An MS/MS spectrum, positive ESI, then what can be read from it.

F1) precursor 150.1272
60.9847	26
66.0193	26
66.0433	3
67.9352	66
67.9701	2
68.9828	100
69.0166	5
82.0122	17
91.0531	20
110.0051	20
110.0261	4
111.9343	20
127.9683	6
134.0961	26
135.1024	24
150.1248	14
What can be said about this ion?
Best ion formula, uncertain: C10H16N+. Much of the strong signal is not assigned to this ion. Eluted at 10.0 min.

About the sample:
Sample origin: Homo sapiens
Instrument: 6540 Q-TOF LC/MS
Study design: Human MAIT cells from healthy donors were stimulated for 16 h with cytokines (IL-12/IL-18), anti-CD3/CD28 antibodies or both, and compared with unstimulated cells. The study asks how TCR-dependent and TCR-independent stimulation change the intracellular metabolome.
Sample metadata: time: 16 h; treatment: IL-12/IL-18 cytokines; material: MAIT cells (CD161+ TCR Va7.2+), intracellular extract
Study: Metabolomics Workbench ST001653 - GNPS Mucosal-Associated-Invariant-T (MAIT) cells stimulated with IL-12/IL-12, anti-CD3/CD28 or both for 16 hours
